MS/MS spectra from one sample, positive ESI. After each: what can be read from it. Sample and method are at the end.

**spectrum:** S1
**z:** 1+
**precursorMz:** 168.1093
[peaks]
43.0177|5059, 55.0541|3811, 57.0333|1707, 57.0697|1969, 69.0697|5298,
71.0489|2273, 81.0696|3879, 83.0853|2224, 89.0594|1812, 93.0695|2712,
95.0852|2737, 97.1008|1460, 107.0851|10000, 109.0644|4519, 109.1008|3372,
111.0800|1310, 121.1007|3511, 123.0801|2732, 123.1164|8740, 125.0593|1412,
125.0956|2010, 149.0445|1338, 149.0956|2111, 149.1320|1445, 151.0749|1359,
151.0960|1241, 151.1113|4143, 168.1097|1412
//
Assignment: Ion C10H15O2+, likely [M+H]+ of C10H14O2; structure open. What was isolated is the M+1 isotope of that ion. Confidence 0.89. Elutes at 1.1 min.

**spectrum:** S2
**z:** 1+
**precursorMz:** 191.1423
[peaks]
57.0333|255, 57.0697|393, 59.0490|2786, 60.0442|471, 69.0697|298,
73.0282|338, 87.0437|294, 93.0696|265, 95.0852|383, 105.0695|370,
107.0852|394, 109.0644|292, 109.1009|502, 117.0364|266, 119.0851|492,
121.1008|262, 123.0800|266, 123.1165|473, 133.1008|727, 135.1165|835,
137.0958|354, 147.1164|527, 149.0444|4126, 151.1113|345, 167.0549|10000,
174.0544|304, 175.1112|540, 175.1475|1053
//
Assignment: Ion formula probably C13H19O+. Much of the strong signal is not assigned to this ion. Elutes at 1.1 min.

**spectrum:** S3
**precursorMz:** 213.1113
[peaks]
57.0697|9072 C4H9+ (loss of C7H8O4), 69.0697|4238 C5H9+ (loss of C6H8O4), 71.0490|1514 C4H7O+ (loss of C7H10O3), 71.0854|1436 C5H11+ (loss of C6H6O4), 81.0697|1383 C6H9+ (loss of C5H8O4),
83.0853|2834 C6H11+ (loss of C5H6O4), 86.0598|3669, 95.0852|2324 C7H11+ (loss of C4H6O4), 97.1009|2345 C7H13+ (loss of C4H4O4), 107.0852|1685 C8H11+ (loss of C3H6O4),
109.1008|1732 C8H13+ (loss of C3H4O4), 111.0802|1499 C7H11O+ (loss of C4H6O3), 111.1165|1434 C8H15+ (loss of C3H2O4), 121.1009|1870 C9H13+ (loss of C2H4O4), 125.0956|1240 C8H13O+ (loss of C3H4O3),
127.0750|2335 C7H11O2+ (loss of C4H6O2), 135.1165|1337 C10H15+ (loss of CH2O4), 139.0750|5605 C8H11O2+ (loss of C3H6O2), 141.0001|4331, 149.0959|1181 C10H13O+ (loss of CH2O2 + H2O),
157.0858|1528 C8H13O3+ (loss of C3H4O), 158.0266|3267, 167.1063|1345 C10H15O2+ (loss of CH2O2), 167.1426|1425, 177.1271|1155,
177.1633|1294, 195.1014|1671 C11H15O3+ (loss of H2O), 195.1375|10000
//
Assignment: Ion C11H17O4+, likely [M+H]+ of C11H16O4; structure open. Confidence 0.96. Elutes at 1.1 min.

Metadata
Species: Archangium primigenium
Acquired on: Orbitrap Fusion
Method: Orbitrap Fusion
Title: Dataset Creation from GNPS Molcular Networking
Tags: Archangium
